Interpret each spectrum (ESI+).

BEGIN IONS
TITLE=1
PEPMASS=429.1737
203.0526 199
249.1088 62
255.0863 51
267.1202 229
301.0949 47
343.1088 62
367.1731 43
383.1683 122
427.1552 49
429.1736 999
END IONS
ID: Fragments: 267.1202 C12H20NaO5+, 203.0526 C6H12NaO6+. Tentative composition C18H30NaO10+. tR 204 s.

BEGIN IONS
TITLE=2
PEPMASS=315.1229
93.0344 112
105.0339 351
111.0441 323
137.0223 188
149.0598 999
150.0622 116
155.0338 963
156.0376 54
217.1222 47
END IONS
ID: Peaks explained: 155.0338 C7H7O4+, 149.0598 C9H9O2+, 111.0441 C6H7O2+, 105.0339 C7H5O+. [M+H]+ of C18H18O5; best candidate, uncertain: Diethylene glycol dibenzoate, O=C(OCCOCCOC(=O)c1ccccc1)c1ccccc1. tR 28 s.
Structure candidates for C18H18O5 [M+H]+, most likely first: Diethylene glycol dibenzoate, O=C(OCCOCCOC(=O)c1ccccc1)c1ccccc1, p=51%; none of these, p=49%

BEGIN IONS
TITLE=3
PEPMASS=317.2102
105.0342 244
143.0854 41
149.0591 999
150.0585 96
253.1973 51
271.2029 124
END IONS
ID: Tentative composition C20H29O3+. The call may need more than this one scan. tR 250 s.

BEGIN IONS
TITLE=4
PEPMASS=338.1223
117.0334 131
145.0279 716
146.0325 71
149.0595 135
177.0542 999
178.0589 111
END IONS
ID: Fragments: 177.0542 C10H9O3+, 145.0279 C9H5O2+. Tentative composition C16H20NO7+. tR 246 s.

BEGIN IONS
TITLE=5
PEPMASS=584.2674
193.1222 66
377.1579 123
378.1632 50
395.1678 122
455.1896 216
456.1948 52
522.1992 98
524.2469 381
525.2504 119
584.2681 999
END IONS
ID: Main product ions: 395.1678 C18H28NaO8+, 377.1579 C18H26NaO7+, 193.1222 C12H17O2+. Ion C26H43NNaO12+, likely [M+Na]+ of C26H43NO12; structure open. tR 214 s.

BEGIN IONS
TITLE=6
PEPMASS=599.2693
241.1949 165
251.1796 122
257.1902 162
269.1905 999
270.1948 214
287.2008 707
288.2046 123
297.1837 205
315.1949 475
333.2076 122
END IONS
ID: Peaks explained: 333.2076 C20H29O4+, 315.1949 C20H27O3+, 287.2008 C19H27O2+, 269.1905 C19H25O+, 257.1902 C18H25O+, 241.1949 C18H25+. Ion C29H43O13+, likely [M+H]+ of C29H42O13; structure open. Class: Prenol lipids. tR 238 s.

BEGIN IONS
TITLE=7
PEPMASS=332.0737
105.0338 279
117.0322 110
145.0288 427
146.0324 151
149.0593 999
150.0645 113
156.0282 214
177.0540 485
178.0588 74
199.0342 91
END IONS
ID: [M+Na]+ of C14H15NO7; best candidate, uncertain: Feruloylaspartic acid, COc1cc(C=CC(=O)NC(CC(=O)O)C(=O)O)ccc1O. This ion alone may not settle the call. tR 188 s.

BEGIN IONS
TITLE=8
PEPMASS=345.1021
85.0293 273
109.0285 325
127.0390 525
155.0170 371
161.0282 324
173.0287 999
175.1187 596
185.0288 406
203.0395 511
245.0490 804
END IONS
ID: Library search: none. No confident formula. Low-mass fragments fit 127.0390 C6H7O3+, 109.0285 C6H5O2+. tR 14 s.

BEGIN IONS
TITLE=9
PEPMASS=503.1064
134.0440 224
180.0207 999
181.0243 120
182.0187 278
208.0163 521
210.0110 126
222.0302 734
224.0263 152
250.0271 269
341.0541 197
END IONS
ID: Fragment formulas: 208.0163 C10H7ClNO2+, 180.0207 C9H7ClNO+. Tentative composition C20H24ClN2O11+. tR 161 s.

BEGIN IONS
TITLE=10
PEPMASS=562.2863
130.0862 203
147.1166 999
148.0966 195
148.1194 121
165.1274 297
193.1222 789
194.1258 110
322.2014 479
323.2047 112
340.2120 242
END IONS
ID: Fragment formulas: 193.1222 C12H17O2+, 147.1166 C11H15+. Tentative composition C26H44NO12+. tR 213 s.

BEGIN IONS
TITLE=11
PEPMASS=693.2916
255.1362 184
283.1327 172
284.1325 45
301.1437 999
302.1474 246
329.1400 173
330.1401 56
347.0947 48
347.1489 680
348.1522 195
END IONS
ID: Fragments: 347.1489 C19H23O6+, 329.1400 C19H21O5+, 301.1437 C18H21O4+, 283.1327 C18H19O3+. Tentative composition C38H45O12+. Class: Naphthopyrans. tR 220 s.

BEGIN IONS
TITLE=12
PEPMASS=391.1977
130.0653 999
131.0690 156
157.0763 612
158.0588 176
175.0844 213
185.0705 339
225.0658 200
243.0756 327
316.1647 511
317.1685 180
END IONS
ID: Main product ions: 316.1647 C17H22N3O3+, 243.0756 C13H11N2O3+, 185.0705 C11H9N2O+, 157.0763 C10H9N2+, 130.0653 C9H8N+. Tentative composition C19H27N4O5+. tR 208 s.

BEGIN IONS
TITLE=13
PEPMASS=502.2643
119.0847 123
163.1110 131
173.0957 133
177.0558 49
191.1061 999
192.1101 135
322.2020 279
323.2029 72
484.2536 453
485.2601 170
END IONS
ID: Assigned ions: 484.2536 C24H38NO9+, 322.2020 C18H28NO4+, 191.1061 C12H15O2+, 173.0957 C12H13O+. Tentative composition C24H40NO10+. tR 245 s.

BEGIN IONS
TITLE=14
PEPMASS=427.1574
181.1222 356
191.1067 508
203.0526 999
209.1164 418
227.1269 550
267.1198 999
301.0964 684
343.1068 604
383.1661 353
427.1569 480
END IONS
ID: Assigned ions: 267.1198 C12H20NaO5+, 203.0526 C6H12NaO6+. Tentative composition C18H28NaO10+. tR 202 s.

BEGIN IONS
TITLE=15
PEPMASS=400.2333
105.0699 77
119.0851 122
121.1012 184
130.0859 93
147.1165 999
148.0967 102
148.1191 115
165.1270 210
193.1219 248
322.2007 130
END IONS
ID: Fragments: 193.1219 C12H17O2+, 165.1270 C11H17O+, 147.1165 C11H15+. Ion C20H34NO7+, likely [M+H]+ of C20H33NO7; structure open. tR 226 s.

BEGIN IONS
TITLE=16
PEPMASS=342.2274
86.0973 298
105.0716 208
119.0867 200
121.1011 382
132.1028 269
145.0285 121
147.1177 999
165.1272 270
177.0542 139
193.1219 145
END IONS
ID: Peaks explained: 193.1219 C12H17O2+, 165.1272 C11H17O+, 147.1177 C11H15+, 132.1028 C6H14NO2+, 121.1011 C9H13+, 86.0973 C5H12N+. Ion C18H32NO5+, likely [M+H]+ of C18H31NO5; structure open. tR 251 s.

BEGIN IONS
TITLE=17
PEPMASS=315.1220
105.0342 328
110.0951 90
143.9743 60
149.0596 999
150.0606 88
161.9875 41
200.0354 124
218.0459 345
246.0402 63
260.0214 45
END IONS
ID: Likely Diethylene glycol dibenzoate, O=C(OCCOCCOC(=O)c1ccccc1)c1ccccc1 (C18H18O5, [M+H]+). This scan alone may not settle the call. tR 66 s.
Structure candidates for C18H18O5 [M+H]+, most likely first: Diethylene glycol dibenzoate, O=C(OCCOCCOC(=O)c1ccccc1)c1ccccc1, p=75%; none of these, p=25%

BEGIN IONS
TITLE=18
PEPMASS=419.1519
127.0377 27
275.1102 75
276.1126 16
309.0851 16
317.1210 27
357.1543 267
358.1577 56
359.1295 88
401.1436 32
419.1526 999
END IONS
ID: Composition C16H28NaO11+; not identified further. This ion alone may not settle the call. tR 120 s.

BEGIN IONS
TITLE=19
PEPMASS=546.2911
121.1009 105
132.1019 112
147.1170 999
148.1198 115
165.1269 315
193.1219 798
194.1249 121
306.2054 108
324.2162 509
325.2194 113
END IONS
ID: Main product ions: 193.1219 C12H17O2+, 147.1170 C11H15+. Ion C26H44NO11+, likely [M+H]+ of C26H43NO11; structure open. tR 256 s.

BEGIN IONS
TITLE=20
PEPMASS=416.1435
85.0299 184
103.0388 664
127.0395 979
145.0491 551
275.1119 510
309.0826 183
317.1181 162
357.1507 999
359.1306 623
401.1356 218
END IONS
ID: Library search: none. No confident formula. Low-mass fragments fit 127.0395 C6H7O3+, 103.0388 C4H7O3+. tR 118 s.

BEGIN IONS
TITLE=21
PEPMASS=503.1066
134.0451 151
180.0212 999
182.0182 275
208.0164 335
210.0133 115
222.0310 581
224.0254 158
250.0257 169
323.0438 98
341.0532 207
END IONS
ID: Fragment formulas: 341.0532 C14H14ClN2O6+, 222.0310 C11H9ClNO2+, 208.0164 C10H7ClNO2+, 180.0212 C9H7ClNO+. Tentative composition C20H24ClN2O11+. tR 102 s.

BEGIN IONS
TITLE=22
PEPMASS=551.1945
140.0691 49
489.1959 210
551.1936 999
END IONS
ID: Ion C21H36NaO15+, likely [M+Na]+ of C21H36O15; structure open. This scan alone may not settle the call. tR 193 s.

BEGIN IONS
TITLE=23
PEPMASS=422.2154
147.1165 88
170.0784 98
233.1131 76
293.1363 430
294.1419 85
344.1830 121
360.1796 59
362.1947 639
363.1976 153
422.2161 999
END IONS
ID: Peaks explained: 344.1830 C18H27NNaO4+, 293.1363 C14H22NaO5+, 170.0784 C6H13NNaO3+. Ion C20H33NNaO7+, likely [M+Na]+ of C20H33NO7; structure open. tR 227 s.

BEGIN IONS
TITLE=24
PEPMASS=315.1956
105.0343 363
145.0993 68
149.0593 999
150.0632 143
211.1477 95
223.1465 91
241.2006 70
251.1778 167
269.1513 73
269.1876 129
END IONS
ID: Composition C20H27O3+; not identified further. This scan alone may not settle the call. tR 229 s.

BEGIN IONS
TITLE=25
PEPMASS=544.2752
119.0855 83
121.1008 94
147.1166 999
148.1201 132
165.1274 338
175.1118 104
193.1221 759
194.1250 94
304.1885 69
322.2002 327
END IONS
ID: Fragment formulas: 193.1221 C12H17O2+, 165.1274 C11H17O+, 147.1166 C11H15+. Tentative composition C26H42NO11+. tR 244 s.

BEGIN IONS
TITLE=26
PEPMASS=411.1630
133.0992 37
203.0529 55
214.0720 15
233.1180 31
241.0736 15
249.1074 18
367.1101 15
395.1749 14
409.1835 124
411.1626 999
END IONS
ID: Tentative composition C18H28NaO9+. This scan alone may not settle the call. tR 192 s.

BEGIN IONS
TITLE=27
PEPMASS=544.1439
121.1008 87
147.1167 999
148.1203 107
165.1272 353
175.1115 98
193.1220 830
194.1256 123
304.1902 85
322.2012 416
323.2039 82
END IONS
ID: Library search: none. No confident formula. Low-mass fragments fit 147.1167 C11H15+, 121.1008 C9H13+. tR 244 s.

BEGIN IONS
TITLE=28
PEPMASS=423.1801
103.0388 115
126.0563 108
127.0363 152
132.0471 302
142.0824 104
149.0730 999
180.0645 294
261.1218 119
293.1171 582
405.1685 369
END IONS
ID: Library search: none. No confident formula. Mass differences fit H2O to 405.1685. Low-mass fragments fit 103.0388 C4H7O3+. tR 195 s.

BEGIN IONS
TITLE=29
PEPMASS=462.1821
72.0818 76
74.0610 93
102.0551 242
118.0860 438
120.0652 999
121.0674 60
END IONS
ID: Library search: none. Formula candidates: C24H29N3NaO3S+ 0.08. Low-mass fragments fit 120.0652 C4H10NO3+, 118.0860 C5H12NO2+, 102.0551 C4H8NO2+. tR 18 s.

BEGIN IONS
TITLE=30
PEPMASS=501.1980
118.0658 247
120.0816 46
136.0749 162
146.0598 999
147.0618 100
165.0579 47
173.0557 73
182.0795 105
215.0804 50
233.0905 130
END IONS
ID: Fragment formulas: 173.0557 C6H9N2O4+, 146.0598 C9H8NO+, 136.0749 C8H10NO+, 118.0658 C8H8N+. Ion C24H29N4O8+, likely [M+H]+ of C24H28N4O8; structure open. tR 207 s.

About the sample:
Source given for the study: food metagenome
Mass spectrometer: maXis
Material: raw english pea
Method: dilution 1x
Data set: GFOP - subsets - Qemistree
